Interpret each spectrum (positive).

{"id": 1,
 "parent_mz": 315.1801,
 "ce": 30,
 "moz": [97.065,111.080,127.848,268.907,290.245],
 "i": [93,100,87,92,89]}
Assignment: Best ion formula, uncertain: C16H27O6+. Another ion of the same compound would help confirm this. Much of the strong signal is not assigned to this ion. tR 1716 s.

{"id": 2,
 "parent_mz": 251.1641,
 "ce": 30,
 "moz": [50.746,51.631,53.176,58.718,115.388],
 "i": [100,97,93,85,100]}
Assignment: Best ion formula, uncertain: C15H23O3+. A better scan would help confirm this. Much of the strong signal is not assigned to this ion. The spectrum may be mixed. tR 1716 s.

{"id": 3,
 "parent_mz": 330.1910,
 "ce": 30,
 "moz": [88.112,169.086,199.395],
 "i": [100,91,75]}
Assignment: Best ion formula, uncertain: C16H28NO6+. The spectrum may be mixed. tR 1717 s.
Assigned peaks: 88.112 C5H14N+; 169.086 C9H13O3+

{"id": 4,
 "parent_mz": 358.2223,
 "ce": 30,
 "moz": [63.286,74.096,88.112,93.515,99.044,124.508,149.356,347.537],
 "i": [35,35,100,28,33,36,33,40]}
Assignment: Best ion formula, uncertain: C18H32NO6+. Much of the strong signal is not assigned to this ion. The spectrum may be mixed. tR 1717 s.

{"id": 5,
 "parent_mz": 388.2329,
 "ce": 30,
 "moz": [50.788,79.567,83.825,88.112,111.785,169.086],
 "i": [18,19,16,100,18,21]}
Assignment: Best ion formula, uncertain: C19H34NO7+. A better scan would help confirm this. The spectrum may be mixed. tR 1717 s.
Assigned peaks: 88.112 C5H14N+; 169.086 C9H13O3+

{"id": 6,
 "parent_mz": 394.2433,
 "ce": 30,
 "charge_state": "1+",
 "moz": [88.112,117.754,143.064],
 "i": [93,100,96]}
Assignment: Best ion formula, uncertain: C18H36NO8+. Another ion of the same compound would help confirm this. Much of the strong signal is not assigned to this ion. tR 1717 s.

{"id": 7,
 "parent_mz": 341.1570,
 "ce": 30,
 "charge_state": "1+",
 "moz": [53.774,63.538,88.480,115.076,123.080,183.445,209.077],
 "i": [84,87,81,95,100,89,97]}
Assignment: Best ion formula, uncertain: C15H26NaO7+. Another ion of the same compound would help confirm this. Much of the strong signal is not assigned to this ion. The spectrum may be mixed. tR 1717 s.

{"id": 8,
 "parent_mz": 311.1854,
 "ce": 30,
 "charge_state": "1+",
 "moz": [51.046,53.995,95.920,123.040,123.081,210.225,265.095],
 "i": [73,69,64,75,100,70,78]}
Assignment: Best ion formula, uncertain: C17H27O5+. Another ion of the same compound would help confirm this. Much of the strong signal is not assigned to this ion. The spectrum may be mixed. tR 1717 s.

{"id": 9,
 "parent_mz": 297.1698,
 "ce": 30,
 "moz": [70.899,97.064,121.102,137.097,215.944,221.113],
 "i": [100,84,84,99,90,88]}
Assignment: Best ion formula, uncertain: C16H25O5+. Another ion of the same compound would help confirm this. The spectrum may be mixed. tR 1717 s.

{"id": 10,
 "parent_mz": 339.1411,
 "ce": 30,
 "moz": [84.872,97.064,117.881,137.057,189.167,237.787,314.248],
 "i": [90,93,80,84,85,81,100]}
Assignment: Composition C15H24NaO7+; not identified further. Another ion of the same compound would help confirm this. Much of the strong signal is not assigned to this ion. The spectrum may be mixed. tR 1717 s.

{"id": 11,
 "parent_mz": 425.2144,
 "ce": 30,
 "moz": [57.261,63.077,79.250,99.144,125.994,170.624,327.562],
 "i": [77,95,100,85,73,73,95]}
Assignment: Best ion formula, uncertain: C20H34NaO8+. Another ion of the same compound would help confirm this. Much of the strong signal is not assigned to this ion. The spectrum may be mixed. tR 1717 s.

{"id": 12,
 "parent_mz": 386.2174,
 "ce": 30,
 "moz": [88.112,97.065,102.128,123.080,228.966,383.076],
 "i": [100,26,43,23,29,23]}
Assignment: Best ion formula, uncertain: C19H32NO7+. Another ion of the same compound would help confirm this. The spectrum may be mixed. tR 1717 s.
Assigned peaks: 88.112 C5H14N+; 97.065 C6H9O+; 102.128 C6H16N+; 123.080 C8H11O+

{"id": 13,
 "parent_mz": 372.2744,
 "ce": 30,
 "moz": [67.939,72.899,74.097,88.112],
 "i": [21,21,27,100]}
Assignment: Best ion formula, uncertain: C20H38NO5+. The spectrum may be mixed. tR 1718 s.

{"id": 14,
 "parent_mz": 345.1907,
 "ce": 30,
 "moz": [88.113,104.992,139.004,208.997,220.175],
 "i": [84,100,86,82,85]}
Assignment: Best ion formula, uncertain: C17H29O7+. Another ion of the same compound would help confirm this. Much of the strong signal is not assigned to this ion. The spectrum may be mixed. tR 1718 s.

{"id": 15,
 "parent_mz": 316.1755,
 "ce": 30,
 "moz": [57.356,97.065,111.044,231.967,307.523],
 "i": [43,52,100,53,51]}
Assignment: Composition C15H26NO6+; not identified further. A better scan would help confirm this. The spectrum may be mixed. tR 1718 s.
Assigned peaks: 97.065 C6H9O+; 111.044 C6H7O2+

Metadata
Organism or sample type: Caenorhabditis elegans
Mass spectrometer: Thermo Orbitrap ID-X Tribrid
Medium: NGM plates with OP50, 51 mM NaCl
Genotype: wild type
Material: whole worms (day 1 adults)
Time: day 1 adult
Method: positive mode lipidomics, C18
Run details: sample source: C.Elegans tissue
Study: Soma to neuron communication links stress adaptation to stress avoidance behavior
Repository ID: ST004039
